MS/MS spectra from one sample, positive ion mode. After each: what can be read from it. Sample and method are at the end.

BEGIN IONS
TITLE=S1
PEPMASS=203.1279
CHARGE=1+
101.0595 100 C5H9O2+
101.1183 3
111.0419 49
129.0911 23 C7H13O2+ (loss of C3H6O2)
129.1216 3
129.1413 3
189.0640 8
195.2135 2
END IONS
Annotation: Tentatively Diethyl adipate, CCOC(=O)CCCCC(=O)OCC (C10H18O4, [M+H]+). Likely class: Fatty Acyls. This scan alone may not settle the call. Estimated probability 0.53. Eluted at 192 s.
Candidates for C10H18O4 [M+H]+, with the chance of each: Diethyl adipate, CCOC(=O)CCCCC(=O)OCC 0.53; other 0.47

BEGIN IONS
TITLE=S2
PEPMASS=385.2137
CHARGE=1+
121.1007 10 C9H13+
165.0523 14
165.0655 8 C8H9N2O2+
166.1185 14
174.1125 8 C8H16NO3+
184.0750 7 C12H10NO+
203.0878 26
219.1132 27 C12H15N2O2+
220.0975 23 C12H14NO3+
242.9646 8
243.0751 14 C13H11N2O3+
243.1156 11 C19H15+
309.1604 13 C19H21N2O2+ (loss of C3H8O2)
385.2104 100 C22H29N2O4+ precursor
END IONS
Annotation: Best ion formula, uncertain: C22H29N2O4+. Estimated probability 0.58. Eluted at 149 s.

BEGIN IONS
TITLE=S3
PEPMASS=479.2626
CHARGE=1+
153.0526 42 C6H10NaO3+
255.9336 12
293.1998 4
302.7682 6
354.0200 6
382.7596 5
479.2599 100 C24H40NaO8+ precursor
END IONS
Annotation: Best ion formula, uncertain: C24H40NaO8+. Estimated probability 0.74. Eluted at 265 s.

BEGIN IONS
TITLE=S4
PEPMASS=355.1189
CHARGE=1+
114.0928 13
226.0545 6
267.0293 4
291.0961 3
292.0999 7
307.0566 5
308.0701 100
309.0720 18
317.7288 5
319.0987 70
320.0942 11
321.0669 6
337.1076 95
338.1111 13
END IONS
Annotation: Ion formula C20H19O6+; adduct and structure open. This scan alone may not settle the call. Eluted at 179 s.

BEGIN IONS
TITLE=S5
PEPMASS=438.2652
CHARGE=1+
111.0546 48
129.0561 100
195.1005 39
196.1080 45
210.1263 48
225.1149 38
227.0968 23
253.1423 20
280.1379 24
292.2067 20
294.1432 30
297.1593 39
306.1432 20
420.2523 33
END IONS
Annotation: Neutral losses: H2O to 420.2523, C6H10O4 to 292.2067. Low-mass fragments fit 111.0546 C5H7N2O+. Eluted at 213 s.

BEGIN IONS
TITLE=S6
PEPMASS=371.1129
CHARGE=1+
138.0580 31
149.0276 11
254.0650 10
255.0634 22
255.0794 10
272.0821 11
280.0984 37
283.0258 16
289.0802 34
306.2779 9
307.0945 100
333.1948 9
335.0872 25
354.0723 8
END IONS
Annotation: Best ion formula, uncertain: C20H19O7+. Eluted at 168 s.

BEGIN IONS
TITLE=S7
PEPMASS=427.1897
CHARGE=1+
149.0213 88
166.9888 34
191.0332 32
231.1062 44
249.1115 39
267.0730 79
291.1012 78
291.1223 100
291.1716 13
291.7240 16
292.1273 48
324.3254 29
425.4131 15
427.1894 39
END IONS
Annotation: No confident match or formula. Eluted at 295 s.

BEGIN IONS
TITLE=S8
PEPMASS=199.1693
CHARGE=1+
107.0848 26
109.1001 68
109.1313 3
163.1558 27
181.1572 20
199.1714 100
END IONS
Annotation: Neutral losses: H2O to 181.1572. Eluted at 180 s.

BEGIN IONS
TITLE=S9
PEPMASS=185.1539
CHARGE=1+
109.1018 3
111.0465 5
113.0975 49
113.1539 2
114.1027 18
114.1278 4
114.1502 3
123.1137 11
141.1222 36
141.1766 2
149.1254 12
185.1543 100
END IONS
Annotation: Likely formula C11H20O2 ([M+H]+, ion C11H21O2+). Eluted at 162 s.

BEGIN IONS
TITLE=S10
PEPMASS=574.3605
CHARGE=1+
100.0802 15
136.0753 65 C8H10NO+
136.0984 12 C8H12N2+•
171.1483 42 C9H19N2O+
185.1641 50 C10H21N2O+
199.1450 44 C10H19N2O2+
204.1423 14
225.1910 27
235.1434 100 C13H19N2O2+
235.2064 11 C16H27O+
249.1598 16 C14H21N2O2+
263.1426 29 C19H19O+
277.1559 22 C15H21N2O3+
362.1989 27
END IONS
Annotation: Best ion formula, uncertain: C30H48N5O6+. Estimated probability 0.61. Eluted at 190 s.

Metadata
Source: Salinispora fenicalii
Acquired on: 6520 Quadrupole Time-of-Flight LC/MS
Medium: A1 medium
Strain: CNT_569
Extract: ethyl acetate
Setting: isolation site: Fiji
Time: day 7
Study: Salinispora chemotyping project
Repository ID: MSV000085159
